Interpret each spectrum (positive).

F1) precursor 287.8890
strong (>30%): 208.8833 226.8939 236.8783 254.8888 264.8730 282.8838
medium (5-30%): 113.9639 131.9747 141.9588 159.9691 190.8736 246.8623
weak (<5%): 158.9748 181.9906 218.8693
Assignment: Likely inorganic or metal-containing ion. Retention time: 0.6 min.

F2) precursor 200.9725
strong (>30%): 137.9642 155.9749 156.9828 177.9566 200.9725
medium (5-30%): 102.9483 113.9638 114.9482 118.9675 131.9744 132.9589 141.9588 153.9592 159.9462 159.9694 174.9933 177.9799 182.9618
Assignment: Likely inorganic or metal-containing ion. Retention time: 0.6 min.

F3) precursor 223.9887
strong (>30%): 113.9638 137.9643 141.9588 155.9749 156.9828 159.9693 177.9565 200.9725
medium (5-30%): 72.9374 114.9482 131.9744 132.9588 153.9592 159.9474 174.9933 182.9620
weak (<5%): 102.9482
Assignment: Likely inorganic or metal-containing ion. Retention time: 0.6 min.

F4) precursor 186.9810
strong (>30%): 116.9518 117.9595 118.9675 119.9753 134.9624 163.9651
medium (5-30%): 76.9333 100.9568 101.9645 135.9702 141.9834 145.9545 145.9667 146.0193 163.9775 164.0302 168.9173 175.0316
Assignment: Likely inorganic or metal-containing ion. Retention time: 0.6 min.

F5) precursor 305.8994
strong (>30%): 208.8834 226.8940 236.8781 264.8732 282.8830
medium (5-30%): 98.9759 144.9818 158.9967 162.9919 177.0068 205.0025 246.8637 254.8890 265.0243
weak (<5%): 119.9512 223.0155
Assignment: Likely inorganic or metal-containing ion. Retention time: 0.6 min.

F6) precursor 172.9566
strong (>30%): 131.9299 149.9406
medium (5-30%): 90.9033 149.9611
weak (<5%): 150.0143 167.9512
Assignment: Likely inorganic or metal-containing ion. Retention time: 0.6 min.

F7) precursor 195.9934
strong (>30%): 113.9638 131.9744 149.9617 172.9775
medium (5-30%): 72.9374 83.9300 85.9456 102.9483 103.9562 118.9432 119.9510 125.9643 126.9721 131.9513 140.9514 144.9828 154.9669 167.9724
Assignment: Likely inorganic or metal-containing ion. Retention time: 0.6 min.

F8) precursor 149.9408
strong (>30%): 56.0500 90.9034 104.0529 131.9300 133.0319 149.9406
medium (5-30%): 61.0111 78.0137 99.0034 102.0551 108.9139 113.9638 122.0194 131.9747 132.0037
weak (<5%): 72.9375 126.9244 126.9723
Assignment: Mass differences fit H2O to 131.9300, HCl to 113.9638. Retention time: 0.6 min.

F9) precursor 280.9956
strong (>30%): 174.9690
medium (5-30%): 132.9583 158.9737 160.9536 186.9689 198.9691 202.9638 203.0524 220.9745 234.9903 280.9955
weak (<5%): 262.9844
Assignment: Likely inorganic or metal-containing ion. Retention time: 0.6 min.

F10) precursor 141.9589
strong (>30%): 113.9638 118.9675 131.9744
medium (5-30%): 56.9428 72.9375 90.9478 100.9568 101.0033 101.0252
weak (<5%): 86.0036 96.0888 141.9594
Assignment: Probably not a sample metabolite as such: iron adduct ion, FeC3H4NO2+. Retention time: 0.7 min.

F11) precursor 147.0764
strong (>30%): 84.0446 [C4H6NO+ (loss of CH5NO2)] 84.0810 130.0500 [C5H8NO3+ (loss of NH3)] 130.0864
medium (5-30%): 101.0711 [C4H9N2O+ (loss of CH2O2)] 147.0766 [C5H11N2O3+ precursor]
Assignment: The ion is C5H11N2O3+. Retention time: 0.7 min.

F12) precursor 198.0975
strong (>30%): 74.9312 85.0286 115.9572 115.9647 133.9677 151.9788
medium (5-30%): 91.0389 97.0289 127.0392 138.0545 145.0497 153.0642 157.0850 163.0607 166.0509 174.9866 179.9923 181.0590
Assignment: Ion C6H16NO6+, likely [M+NH4]+ of C6H12O6; structure open. Some main peaks are unassigned, so the spectrum may be mixed. Retention time: 0.7 min.

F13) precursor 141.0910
strong (>30%): 86.0037 95.0856 [C7H11+ (loss of CH2O2)] 100.0244 109.0286 123.0805 [C8H11O+ (loss of H2O)] 141.0911 [C8H13O2+ precursor]
medium (5-30%): 67.0546 [C5H7+ (loss of C3H6O2)] 81.0337 [C5H5O+ (loss of C3H8O)] 81.0701 [C6H9+ (loss of C2H4O2)] 82.0140 85.0286 [C4H5O2+ (loss of C4H8)] 95.0090 95.0492 [C6H7O+ (loss of C2H6O)] 99.0441 [C5H7O2+ (loss of C3H6)] 99.0805 [C6H11O+ (loss of C2H2O)] 118.0351 123.0444 126.0314
Assignment: Ion C8H13O2+, likely [M+H]+ of C8H12O2; structure open. Retention time: 0.8 min.

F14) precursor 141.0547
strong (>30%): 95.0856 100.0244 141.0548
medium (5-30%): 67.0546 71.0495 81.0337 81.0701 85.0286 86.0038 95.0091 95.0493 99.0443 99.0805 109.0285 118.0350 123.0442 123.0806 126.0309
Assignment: The ion is C7H9O3+. Retention time: 0.9 min.

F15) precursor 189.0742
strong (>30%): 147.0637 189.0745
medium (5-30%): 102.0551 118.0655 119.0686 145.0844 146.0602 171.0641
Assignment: Likely siloxane background ion. Retention time: 0.9 min.

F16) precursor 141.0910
strong (>30%): 95.0857 [C7H11+ (loss of CH2O2)] 99.0442 [C5H7O2+ (loss of C3H6)] 100.0245 109.0286 123.0806 [C8H11O+ (loss of H2O)] 141.0912 [C8H13O2+ precursor]
medium (5-30%): 67.0546 [C5H7+ (loss of C3H6O2)] 71.0495 [C4H7O+ (loss of C4H6O)] 81.0337 [C5H5O+ (loss of C3H8O)] 81.0701 [C6H9+ (loss of C2H4O2)] 85.0287 [C4H5O2+ (loss of C4H8)] 85.0649 [C5H9O+ (loss of C3H4O)] 95.0492 [C6H7O+ (loss of C2H6O)] 99.0804 [C6H11O+ (loss of C2H2O)] 113.0598 [C6H9O2+ (loss of C2H4)] 113.0962 [C7H13O+ (loss of CO)] 118.0349 123.0442
Assignment: Ion C8H13O2+, likely [M+H]+ of C8H12O2; structure open. Retention time: 2.0 min.
Possible structures for C8H12O2 [M+H]+ (probability): 0.06 4-oxo-oct-2-enal, CCCCC(=O)C=CC=O; 0.05 5-butyl-3H-furan-2-one, CCCCC1=CCC(=O)O1; 0.04 3-ethyl-2-hydroxy-4-methylcyclopent-2-en-1-one, CCC1=C(O)C(=O)CC1C; 0.85 none of these

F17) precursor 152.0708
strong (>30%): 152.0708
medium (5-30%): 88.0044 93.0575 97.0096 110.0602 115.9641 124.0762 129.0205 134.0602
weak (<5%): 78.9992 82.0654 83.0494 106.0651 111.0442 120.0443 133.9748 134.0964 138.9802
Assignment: Ion C8H10NO2+, likely [M+H]+ of C8H9NO2; structure open. Retention time: 3.0 min.

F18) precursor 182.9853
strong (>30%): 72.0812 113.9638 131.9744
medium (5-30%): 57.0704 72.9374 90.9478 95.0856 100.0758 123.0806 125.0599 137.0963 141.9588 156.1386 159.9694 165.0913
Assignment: Probably not a sample metabolite as such: iron adduct ion, FeC5H7N2O2+. Retention time: 3.1 min.

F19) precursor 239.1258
strong (>30%): 239.1260 [C11H20NaO4+ precursor]
medium (5-30%): 123.0807 [C8H11O+] 179.1075 [C11H15O2+ (loss of H5NaO2)] 207.0999 [C10H16NaO3+ (loss of CH4O)] 221.1167
weak (<5%): 59.0496 [C3H7O+] 101.0600 [C5H9O2+] 105.0335 [C7H5O+] 107.0856 [C8H11+] 111.0803 [C7H11O+] 121.1012 [C9H13+] 161.0967 [C11H13O+ (loss of H7NaO3)] 163.0758 163.1120 [C11H15O+ (loss of H5NaO3)] 175.1118 181.0865 193.1231 203.1061
Assignment: Best ion formula, uncertain: C11H20NaO4+. The call may need more than this one scan. Retention time: 3.2 min.

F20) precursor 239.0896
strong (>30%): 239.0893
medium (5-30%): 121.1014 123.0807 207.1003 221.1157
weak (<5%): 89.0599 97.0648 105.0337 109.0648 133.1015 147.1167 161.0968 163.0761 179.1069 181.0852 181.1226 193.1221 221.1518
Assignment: The ion is C10H16NaO5+. Another ion of the same compound would help confirm this. Retention time: 3.3 min.

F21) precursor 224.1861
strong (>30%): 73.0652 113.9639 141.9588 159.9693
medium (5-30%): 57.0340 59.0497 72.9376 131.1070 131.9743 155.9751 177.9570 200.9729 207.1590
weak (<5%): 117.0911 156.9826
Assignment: Ion C10H26NO4+, likely [M+NH4]+ of C10H22O4; structure open. Some main peaks are unassigned, so the spectrum may be mixed. Retention time: 3.5 min.

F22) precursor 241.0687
strong (>30%): 123.0809 [C8H11O+] 181.0475 [C7H10NaO4+ (loss of C2H4O2)] 241.0688 [C9H14NaO6+ precursor]
medium (5-30%): 97.0651 [C6H9O+] 99.0443 [C5H7O2+] 101.0598 [C5H9O2+] 109.1013 121.1018 123.1172 149.0965 159.0655 [C7H11O4+ (loss of C2H3NaO2)] 163.1122 181.0861 181.1228 183.1024 199.9966 205.1232 223.1334
Assignment: Ion C9H14NaO6+, likely [M+Na]+ of C9H14O6; structure open. Retention time: 3.8 min.
Possible structures for C9H14O6 [M+Na]+ (probability): 0.34 triacetin, CC(=O)OCC(COC(C)=O)OC(C)=O; 0.03 3-acetyloxy-2-(acetyloxymethyl)-2-methylpropanoic acid, CC(=O)OCC(C)(COC(C)=O)C(=O)O; 0.63 none of these

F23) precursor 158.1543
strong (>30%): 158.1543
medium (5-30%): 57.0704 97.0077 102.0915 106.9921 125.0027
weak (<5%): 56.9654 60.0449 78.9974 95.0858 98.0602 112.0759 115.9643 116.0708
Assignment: Ion C9H20NO+, likely [M+H]+ of C9H19NO; structure open. Retention time: 4.4 min.

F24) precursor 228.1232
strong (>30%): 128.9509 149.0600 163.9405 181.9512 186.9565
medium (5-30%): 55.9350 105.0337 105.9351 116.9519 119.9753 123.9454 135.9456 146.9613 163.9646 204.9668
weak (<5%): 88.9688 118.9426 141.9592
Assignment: The ion is C11H18NO4+. Some main peaks are unassigned, so the spectrum may be mixed. Retention time: 4.5 min.

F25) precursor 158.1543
strong (>30%): 158.1542 [C9H20NO+ precursor]
medium (5-30%): 57.0704 [C4H9+] 102.0915 [C5H12NO+ (loss of C4H8)] 106.9921 125.0028
weak (<5%): 78.9974 97.0079 112.0757 116.1070 [C6H14NO+ (loss of C3H6)]
Assignment: Ion C9H20NO+, likely [M+H]+ of C9H19NO; structure open. Retention time: 4.8 min.

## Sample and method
Organism: Mus musculus
Acquired on: Q Exactive
Preparation in this study: Microflow LC on a Q Exactive.
Study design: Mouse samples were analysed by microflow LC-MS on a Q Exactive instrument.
Method: microflow LC, Q Exactive
Project: 07192021 samples QE data
Keywords: mouse
